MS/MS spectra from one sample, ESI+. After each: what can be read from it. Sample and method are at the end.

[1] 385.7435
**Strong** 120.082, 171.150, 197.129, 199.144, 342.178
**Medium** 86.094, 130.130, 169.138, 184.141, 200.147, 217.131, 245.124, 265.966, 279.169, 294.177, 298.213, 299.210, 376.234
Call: Small ions: 171.150 C9H19N2O+. Observed at 4.5 min.

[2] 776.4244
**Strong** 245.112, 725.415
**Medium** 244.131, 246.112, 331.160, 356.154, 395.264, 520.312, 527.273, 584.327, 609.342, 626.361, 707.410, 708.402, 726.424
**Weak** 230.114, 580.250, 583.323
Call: Unknown. Observed at 4.4 min.

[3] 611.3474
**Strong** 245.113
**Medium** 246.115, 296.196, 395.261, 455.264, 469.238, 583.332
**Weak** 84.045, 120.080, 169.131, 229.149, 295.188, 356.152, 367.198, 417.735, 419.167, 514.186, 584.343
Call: Small ions: 84.045 C4H6NO+. Observed at 4.4 min.

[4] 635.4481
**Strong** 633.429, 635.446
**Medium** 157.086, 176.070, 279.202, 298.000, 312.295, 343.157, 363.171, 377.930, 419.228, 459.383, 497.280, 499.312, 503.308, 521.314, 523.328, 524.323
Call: No confident match or formula. Observed at 10.4 min.

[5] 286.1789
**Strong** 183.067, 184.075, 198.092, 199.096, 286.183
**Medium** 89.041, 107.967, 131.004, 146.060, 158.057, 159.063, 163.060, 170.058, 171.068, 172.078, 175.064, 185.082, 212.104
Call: Ranked ion formulas (unconfirmed): C18H24NO2+ (47% of fragment height). Observed at 6.1 min.

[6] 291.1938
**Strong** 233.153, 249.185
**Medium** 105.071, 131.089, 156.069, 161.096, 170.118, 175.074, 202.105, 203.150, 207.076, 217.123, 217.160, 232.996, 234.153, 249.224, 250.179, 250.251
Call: Ion formula C18H27O3+; adduct and structure open. This scan alone may not settle the call. Observed at 6.7 min.

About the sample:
Source: Pseudomonas aeruginosa
Mass spectrometer: maXis
Preparation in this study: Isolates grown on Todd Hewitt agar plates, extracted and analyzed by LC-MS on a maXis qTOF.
Study design: Clinical bacterial isolates from cystic fibrosis patients were grown on Todd Hewitt agar and profiled by LC-MS. Runs include isolates of several species plus blanks and mixed controls.
Medium: Todd Hewitt agar
Material: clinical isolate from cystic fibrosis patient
Project: CF Strains Todd Hewitt Agar
Keywords: Cystic fibrosis, bacterial isolates
Accession: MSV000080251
